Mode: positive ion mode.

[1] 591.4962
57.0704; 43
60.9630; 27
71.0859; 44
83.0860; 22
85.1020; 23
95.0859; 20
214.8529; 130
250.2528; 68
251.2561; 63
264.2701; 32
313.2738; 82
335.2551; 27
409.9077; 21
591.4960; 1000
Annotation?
Ion formula probably C35H68NaO5+. tR 11.7 min.

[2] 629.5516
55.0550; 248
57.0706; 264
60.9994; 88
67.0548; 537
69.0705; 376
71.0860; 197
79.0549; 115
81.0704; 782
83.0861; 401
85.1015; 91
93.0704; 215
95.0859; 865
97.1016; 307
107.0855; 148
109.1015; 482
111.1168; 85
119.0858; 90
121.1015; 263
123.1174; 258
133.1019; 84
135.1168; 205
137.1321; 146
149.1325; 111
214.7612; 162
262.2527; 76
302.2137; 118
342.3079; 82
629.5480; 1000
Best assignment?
Formula candidates: C41H73O4+ (score 0.85, explains 89%). If right, neutral C41H72O4, [M+H]+. Under C41H73O4+: fragment formulas: 149.1325 C11H17+, 137.1321 C10H17+, 135.1168 C10H15+, 133.1019 C10H13+, 123.1174 C9H15+, 121.1015 C9H13+, 119.0858 C9H11+, 111.1168 C8H15+, 109.1015 C8H13+, 107.0855 C8H11+, 97.1016 C7H13+, 95.0859 C7H11+, 93.0704 C7H9+, 85.1015 C6H13+, 83.0861 C6H11+, 81.0704 C6H9+, 79.0549 C6H7+, 71.0860 C5H11+, 69.0705 C5H9+, 67.0548 C5H7+, 57.0706 C4H9+, 55.0550 C4H7+. tR 11.8 min.

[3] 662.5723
57.0706; 197 C4H9+
60.9919; 60 CHO3+
60.9951; 116
67.0548; 113 C5H7+
69.0708; 75 C5H9+
71.0861; 130 C5H11+
81.0703; 179 C6H9+
85.1017; 112 C6H13+
91.0548; 79 C7H7+
93.0705; 93 C7H9+
95.0861; 177 C7H11+
105.0702; 137 C8H9+
107.0862; 53 C8H11+
109.1014; 86 C8H13+
119.0854; 95 C9H11+
121.1011; 59 C9H13+
131.0860; 53 C10H11+
133.1012; 117 C10H13+
145.1019; 65 C11H13+
171.1173; 80 C13H15+
189.1644; 70 C14H21+
203.1792; 178 C15H23+
267.2723; 68
269.2266; 169 C20H29+
287.2372; 142 C20H31O+
341.3048; 1000 C21H41O3+
361.2738; 147 C23H37O3+
425.1188; 56
Which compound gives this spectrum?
Ion formula probably C41H76NO5+. tR 11.6 min.

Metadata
Organism: Mus musculus
Acquired on: Thermo Q Exactive HF-X Orbitrap
Genotype: wild type
Method: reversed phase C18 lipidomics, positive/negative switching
Material: liver
Extract: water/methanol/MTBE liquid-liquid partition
Strain: C57BL/6J
Sample metadata: experimental factor(s): p53 +/+
Data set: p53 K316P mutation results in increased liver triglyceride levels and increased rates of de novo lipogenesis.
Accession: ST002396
